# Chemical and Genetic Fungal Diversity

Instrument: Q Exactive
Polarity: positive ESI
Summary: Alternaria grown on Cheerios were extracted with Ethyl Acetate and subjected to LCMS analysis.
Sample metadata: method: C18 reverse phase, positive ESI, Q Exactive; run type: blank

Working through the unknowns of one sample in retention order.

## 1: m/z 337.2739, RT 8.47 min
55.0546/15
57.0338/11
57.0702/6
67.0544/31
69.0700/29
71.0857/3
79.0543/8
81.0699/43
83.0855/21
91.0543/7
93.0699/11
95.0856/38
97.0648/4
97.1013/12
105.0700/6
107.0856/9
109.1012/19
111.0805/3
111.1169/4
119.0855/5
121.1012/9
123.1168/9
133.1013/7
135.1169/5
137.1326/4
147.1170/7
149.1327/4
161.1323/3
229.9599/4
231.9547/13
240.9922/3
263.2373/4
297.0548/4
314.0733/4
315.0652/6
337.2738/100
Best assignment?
A weak lead: MG 18:2, C21H38O4, [M+H-H2O]+.
Fragment ions: 337.2738: precursor; 263.2373: C18H31O+ loss of C3H6O2; 161.1323: C12H17+; 149.1327: C11H17+; 147.1170: C11H15+; 137.1326: C10H17+; 135.1169: C10H15+; 133.1013: C10H13+; 123.1168: C9H15+; 119.0855: C9H11+; 111.1169: C8H15+; 111.0805: C7H11O+; 109.1012: C8H13+; 107.0856: C8H11+; 105.0700: C8H9+; 97.1013: C7H13+; 97.0648: C6H9O+; 95.0856: C7H11+; 93.0699: C7H9+; 91.0543: C7H7+; 83.0855: C6H11+; 81.0699: C6H9+; 79.0543: C6H7+; 71.0857: C5H11+; 69.0700: C5H9+; 67.0544: C5H7+; 57.0702: C4H9+; 57.0338: C3H5O+; 55.0546: C4H7+

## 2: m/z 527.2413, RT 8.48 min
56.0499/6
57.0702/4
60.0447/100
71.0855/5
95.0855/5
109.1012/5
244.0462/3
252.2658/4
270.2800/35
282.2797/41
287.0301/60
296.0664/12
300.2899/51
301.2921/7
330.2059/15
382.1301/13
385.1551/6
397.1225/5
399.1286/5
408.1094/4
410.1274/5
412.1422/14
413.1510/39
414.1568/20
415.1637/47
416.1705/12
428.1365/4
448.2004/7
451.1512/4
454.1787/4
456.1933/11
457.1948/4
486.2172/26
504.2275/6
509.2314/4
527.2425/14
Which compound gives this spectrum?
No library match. Formula: undetermined. Fragments with one fitting formula: 95.0855 C7H11+, 60.0447 C2H6NO+, 56.0499 C3H6N+.

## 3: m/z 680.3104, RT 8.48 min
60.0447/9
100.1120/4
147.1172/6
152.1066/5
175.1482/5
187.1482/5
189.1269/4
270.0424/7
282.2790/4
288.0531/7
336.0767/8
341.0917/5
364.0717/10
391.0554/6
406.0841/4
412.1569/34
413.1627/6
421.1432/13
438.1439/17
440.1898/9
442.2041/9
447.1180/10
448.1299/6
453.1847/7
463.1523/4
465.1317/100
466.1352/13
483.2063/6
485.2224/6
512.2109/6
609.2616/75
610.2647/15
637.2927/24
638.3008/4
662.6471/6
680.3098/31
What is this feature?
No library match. Formula: undetermined. Fragments with one fitting formula: 147.1172 C11H15+, 60.0447 C2H6NO+.
